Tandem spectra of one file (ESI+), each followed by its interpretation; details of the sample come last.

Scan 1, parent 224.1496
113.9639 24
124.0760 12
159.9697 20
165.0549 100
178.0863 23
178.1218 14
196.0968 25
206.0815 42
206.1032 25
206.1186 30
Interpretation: Ion formula probably C9H22NO5+. This ion alone may not settle the call. Much of the strong signal is not assigned to this ion. RT = 2.3 min

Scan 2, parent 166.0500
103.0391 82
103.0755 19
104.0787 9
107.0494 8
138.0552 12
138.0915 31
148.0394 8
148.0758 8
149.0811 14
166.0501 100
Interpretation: Ion formula probably C8H8NO3+. RT = 2.4 min

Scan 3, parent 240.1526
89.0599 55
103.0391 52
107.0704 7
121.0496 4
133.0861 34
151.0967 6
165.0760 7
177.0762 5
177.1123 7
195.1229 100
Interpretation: Likely pentaethylene glycol, OCCOCCOCCOCCOCCO (C10H22O6, [M+H]+). Class: Organooxygen compounds. What was isolated is the M+1 isotope of that ion. RT = 1.8 min

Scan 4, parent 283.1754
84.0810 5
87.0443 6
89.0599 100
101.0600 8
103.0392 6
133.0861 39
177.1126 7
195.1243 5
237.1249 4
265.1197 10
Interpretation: Candidate ion formulas, none certain: C12H27O7+, score 0.70. If right, neutral C12H26O7, [M+H]+. Assuming C12H27O7+: peaks explained: 177.1126 C8H17O4+, 103.0392 C4H7O3+, 101.0600 C5H9O2+, 89.0599 C4H9O2+, 87.0443 C4H7O2+. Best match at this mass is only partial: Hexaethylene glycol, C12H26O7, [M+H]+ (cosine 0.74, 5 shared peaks). RT = 2.1 min

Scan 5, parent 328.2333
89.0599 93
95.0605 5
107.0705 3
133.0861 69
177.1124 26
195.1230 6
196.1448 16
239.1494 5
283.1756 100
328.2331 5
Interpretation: [M+NH4]+ of C14H30O7; best candidate, uncertain: CCOCCOCCOCCOCCOCCOCCO. Class: Organooxygen compounds. RT = 2.4 min.
Candidates for C14H30O7 [M+NH4]+, with the chance of each: 0.62 CCOCCOCCOCCOCCOCCOCCO; 0.38 something else
Peak assignments: 89.0599 C4H9O2+; 177.1124 C8H17O4+; 195.1230 C8H19O5+; 239.1494 C10H23O6+ loss of C4H11NO; 283.1756 C12H27O7+ loss of C2H7N; 328.2331 C14H34NO7+ (precursor)

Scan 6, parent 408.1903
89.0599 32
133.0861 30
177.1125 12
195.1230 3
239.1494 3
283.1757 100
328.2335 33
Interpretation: Precursor loses SO3 to 328.2335. Fragments with one fitting formula: 89.0599 C4H9O2+. No confident formula. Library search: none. RT = 2.3 min

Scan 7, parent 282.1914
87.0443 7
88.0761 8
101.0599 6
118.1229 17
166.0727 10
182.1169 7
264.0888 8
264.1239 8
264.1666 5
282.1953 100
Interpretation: Fragments with one fitting formula: 166.0727 C6H8N5O+, 118.1229 C6H16NO+, 88.0761 C4H10NO+. No confident formula. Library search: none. RT = 2.1 min

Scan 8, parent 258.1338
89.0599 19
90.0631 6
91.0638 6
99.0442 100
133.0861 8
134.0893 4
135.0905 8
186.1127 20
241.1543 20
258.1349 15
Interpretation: C12H20NO5+; most likely C12H19NO5 as [M+H]+. No structure assigned. RT = 2.4 min.
Candidates for C12H19NO5 [M+H]+, with the chance of each: 0.41 C=CC(=O)OCCN(CCO)CCOC(=O)C=C; 0.03 C=CC(=O)OC(C)N(C(C)O)C(C)OC(=O)C=C; 0.56 something else
Peak assignments: 89.0599 C4H9O2+; 99.0442 C5H7O2+; 186.1127 C9H16NO3+ loss of C3H4O2; 258.1349 C12H20NO5+ (precursor)

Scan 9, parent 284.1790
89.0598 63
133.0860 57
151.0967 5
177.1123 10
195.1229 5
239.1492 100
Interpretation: [M+H]+ of C12H26O7; best candidate, uncertain: Hexaethylene glycol, OCCOCCOCCOCCOCCOCCO. What was isolated is the M+1 isotope of that ion. RT = 2.4 min

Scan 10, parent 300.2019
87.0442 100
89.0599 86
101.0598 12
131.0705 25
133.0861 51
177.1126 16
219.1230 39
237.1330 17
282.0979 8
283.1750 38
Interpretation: Likely Hexaethylene glycol, OCCOCCOCCOCCOCCOCCO (C12H26O7, [M+NH4]+). Class: Organooxygen compounds. RT = 2.0 min.
Candidates for C12H26O7 [M+NH4]+, with the chance of each: 0.79 Hexaethylene glycol, OCCOCCOCCOCCOCCOCCO; 0.21 something else
Peak assignments: 87.0442 C4H7O2+; 89.0599 C4H9O2+; 101.0598 C5H9O2+; 131.0705 C6H11O3+; 219.1230 C10H19O5+ loss of C2H11NO2; 237.1330 C10H21O6+ loss of C2H9NO; 283.1750 C12H27O7+ loss of NH3

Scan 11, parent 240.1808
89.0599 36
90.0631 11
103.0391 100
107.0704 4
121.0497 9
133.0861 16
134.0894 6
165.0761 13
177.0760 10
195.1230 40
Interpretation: C10H26NO5+; most likely C10H22O5 as [M+NH4]+. No structure assigned. RT = 1.8 min.
Peak assignments: 89.0599 C4H9O2+; 103.0391 C4H7O3+; 107.0704 C4H11O3+; 121.0497 C4H9O4+; 195.1230 C8H19O5+ loss of C2H7N

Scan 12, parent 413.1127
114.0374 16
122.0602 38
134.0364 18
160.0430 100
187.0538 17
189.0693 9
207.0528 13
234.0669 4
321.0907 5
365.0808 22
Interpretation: Candidate ion formulas, none certain: C16H21N4O7S+, score 0.53. If right, neutral C16H20N4O7S, [M+H]+. Assuming C16H21N4O7S+: main product ions: 321.0907 C15H17N2O4S+, 160.0430 C6H10NO2S+, 122.0602 C7H8NO+, 114.0374 C5H8NS+. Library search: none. RT = 2.4 min

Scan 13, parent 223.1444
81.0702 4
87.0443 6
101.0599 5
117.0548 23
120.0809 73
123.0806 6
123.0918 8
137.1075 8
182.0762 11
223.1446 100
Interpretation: Ion formula probably C12H19N2O2+. RT = 2.1 min.
Peak assignments: 81.0702 C6H9+; 87.0443 C4H7O2+; 101.0599 C5H9O2+; 120.0809 C8H10N+; 123.0806 C8H11O+; 123.0918 C7H11N2+; 137.1075 C8H13N2+ loss of C4H6O2; 223.1446 C12H19N2O2+ (precursor)

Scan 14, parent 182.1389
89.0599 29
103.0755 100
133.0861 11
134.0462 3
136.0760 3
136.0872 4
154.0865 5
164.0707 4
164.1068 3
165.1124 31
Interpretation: Likely Triethylene glycol monomethyl ether, COCCOCCOCCO (C7H16O4, [M+NH4]+). Class: Organooxygen compounds. RT = 2.2 min.
Candidates for C7H16O4 [M+NH4]+, with the chance of each: 0.80 Triethylene glycol monomethyl ether, COCCOCCOCCO; 0.20 something else
Peak assignments: 89.0599 C4H9O2+ loss of C3H11NO2; 103.0755 C5H11O2+ loss of C2H9NO2; 165.1124 C7H17O4+ loss of NH3

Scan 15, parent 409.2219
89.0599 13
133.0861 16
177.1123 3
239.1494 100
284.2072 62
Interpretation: Fragments with one fitting formula: 89.0599 C4H9O2+. No confident formula. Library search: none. RT = 1.9 min

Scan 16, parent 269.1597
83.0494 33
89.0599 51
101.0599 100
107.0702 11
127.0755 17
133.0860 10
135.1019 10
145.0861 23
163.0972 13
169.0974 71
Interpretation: Fragments with one fitting formula: 169.0974 C8H13N2O2+, 135.1019 C6H15O3+, 107.0702 C4H11O3+, 89.0599 C4H9O2+. No confident formula. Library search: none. RT = 2.0 min

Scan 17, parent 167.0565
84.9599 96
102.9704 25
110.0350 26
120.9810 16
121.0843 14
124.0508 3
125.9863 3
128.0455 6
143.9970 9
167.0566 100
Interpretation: Ion formula probably C6H7N4O2+. Much of the strong signal is not assigned to this ion. RT = 1.4 min

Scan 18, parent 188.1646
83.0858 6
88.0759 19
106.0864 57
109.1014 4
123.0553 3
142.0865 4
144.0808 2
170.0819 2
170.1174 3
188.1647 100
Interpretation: [M+H]+ of C10H21NO2; best candidate, uncertain: Cyclohexyldiethanolamine, OCCN(CCO)C1CCCCC1. Class: Organonitrogen compounds. RT = 1.4 min.
Candidates for C10H21NO2 [M+H]+, with the chance of each: 0.68 Cyclohexyldiethanolamine, OCCN(CCO)C1CCCCC1; 0.32 something else
Peak assignments: 83.0858 C6H11+; 88.0759 C4H10NO+; 106.0864 C4H12NO2+ loss of C6H10; 109.1014 C8H13+ loss of C2H9NO2; 188.1647 C10H22NO2+ (precursor)

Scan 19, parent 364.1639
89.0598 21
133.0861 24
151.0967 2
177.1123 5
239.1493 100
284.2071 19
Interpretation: Precursor loses SO3 to 284.2071. Fragments with one fitting formula: 89.0598 C4H9O2+. No confident formula. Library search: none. RT = 1.9 min

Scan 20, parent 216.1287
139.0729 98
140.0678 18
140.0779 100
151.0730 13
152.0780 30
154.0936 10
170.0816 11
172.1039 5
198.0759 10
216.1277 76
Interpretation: Composition C7H15N6O2+; not identified further. What was isolated is the M+1 isotope of that ion. RT = 1.7 min

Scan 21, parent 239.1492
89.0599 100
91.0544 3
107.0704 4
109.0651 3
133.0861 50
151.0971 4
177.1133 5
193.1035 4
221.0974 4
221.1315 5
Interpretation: Candidate ion formulas, none certain: C10H23O6+, score 0.67. If right, neutral C10H22O6, [M+H]+. Assuming C10H23O6+: fragment formulas: 177.1133 C8H17O4+, 107.0704 C4H11O3+, 89.0599 C4H9O2+. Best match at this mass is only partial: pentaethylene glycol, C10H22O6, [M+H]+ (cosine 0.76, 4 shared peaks). RT = 2.0 min

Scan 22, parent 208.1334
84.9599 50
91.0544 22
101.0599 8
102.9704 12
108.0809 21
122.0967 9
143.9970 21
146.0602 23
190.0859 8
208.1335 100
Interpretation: Composition C12H18NO2+; not identified further. RT = 2.1 min

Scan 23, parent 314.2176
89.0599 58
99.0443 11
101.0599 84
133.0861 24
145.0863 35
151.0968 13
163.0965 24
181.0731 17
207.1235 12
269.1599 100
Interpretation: C13H32NO7+; most likely C13H28O7 as [M+NH4]+. No structure assigned. RT = 2.0 min.
Peak assignments: 89.0599 C4H9O2+; 99.0443 C5H7O2+; 101.0599 C5H9O2+; 145.0863 C7H13O3+; 151.0968 C6H15O4+; 163.0965 C7H15O4+; 269.1599 C11H25O7+ loss of C2H7N

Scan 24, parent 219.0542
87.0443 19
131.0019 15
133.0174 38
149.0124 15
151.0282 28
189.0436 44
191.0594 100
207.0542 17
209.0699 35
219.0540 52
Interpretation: Probably not a sample metabolite as such: calcium adduct ion, CaC7H15O5+. RT = 1.9 min

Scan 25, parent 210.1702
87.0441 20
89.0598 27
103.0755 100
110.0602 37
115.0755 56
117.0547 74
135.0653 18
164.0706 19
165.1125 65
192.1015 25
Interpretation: C9H24NO4+; most likely C9H20O4 as [M+NH4]+. No structure assigned. Class: Organooxygen compounds. A better scan would help confirm this. RT = 2.1 min.
Peak assignments: 87.0441 C4H7O2+; 89.0598 C4H9O2+; 103.0755 C5H11O2+; 115.0755 C6H11O2+ loss of C3H13NO2; 165.1125 C7H17O4+ loss of C2H7N

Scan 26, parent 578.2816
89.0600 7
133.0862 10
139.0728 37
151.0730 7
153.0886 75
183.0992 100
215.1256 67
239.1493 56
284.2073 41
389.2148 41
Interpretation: Fragments with one fitting formula: 89.0600 C4H9O2+. No confident formula. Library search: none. RT = 1.8 min

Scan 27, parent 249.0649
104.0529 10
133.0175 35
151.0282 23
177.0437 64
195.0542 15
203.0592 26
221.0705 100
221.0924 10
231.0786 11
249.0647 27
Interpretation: Probably not a sample metabolite as such: calcium adduct ion, CaC8H17O6+. RT = 2.1 min

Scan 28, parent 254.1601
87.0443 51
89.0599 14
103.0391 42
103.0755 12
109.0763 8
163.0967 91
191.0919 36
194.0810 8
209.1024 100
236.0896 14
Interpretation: C10H24NO6+; most likely C10H20O6 as [M+NH4]+. No structure assigned. RT = 1.8 min.
Peak assignments: 87.0443 C4H7O2+; 89.0599 C4H9O2+; 103.0391 C4H7O3+; 103.0755 C5H11O2+; 163.0967 C7H15O4+ loss of C3H9NO2; 191.0919 C8H15O5+ loss of C2H9NO; 209.1024 C8H17O6+ loss of C2H7N

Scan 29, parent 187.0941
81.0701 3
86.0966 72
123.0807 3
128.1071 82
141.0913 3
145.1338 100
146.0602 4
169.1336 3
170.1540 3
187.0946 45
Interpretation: No confident formula. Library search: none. RT = 2.2 min

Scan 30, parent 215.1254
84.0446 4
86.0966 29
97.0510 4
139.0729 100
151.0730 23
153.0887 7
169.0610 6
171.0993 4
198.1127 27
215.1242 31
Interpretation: Tentatively 2-N,4-N-bis(methoxymethyl)-1,3,5-triazine-2,4,6-triamine, COCNc1nc(N)nc(NCOC)n1 or a related isomer (C7H14N6O2, [M+H]+). RT = 1.9 min.
Candidates for C7H14N6O2 [M+H]+, with the chance of each: 0.30 2-N,2-N-bis(methoxymethyl)-1,3,5-triazine-2,4,6-triamine, COCN(COC)c1nc(N)nc(N)n1; 0.30 2-N,4-N-bis(methoxymethyl)-1,3,5-triazine-2,4,6-triamine, COCNc1nc(N)nc(NCOC)n1; 0.40 something else

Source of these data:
Source given for the study: environmental samples
Mass spectrometer: Q Exactive
Study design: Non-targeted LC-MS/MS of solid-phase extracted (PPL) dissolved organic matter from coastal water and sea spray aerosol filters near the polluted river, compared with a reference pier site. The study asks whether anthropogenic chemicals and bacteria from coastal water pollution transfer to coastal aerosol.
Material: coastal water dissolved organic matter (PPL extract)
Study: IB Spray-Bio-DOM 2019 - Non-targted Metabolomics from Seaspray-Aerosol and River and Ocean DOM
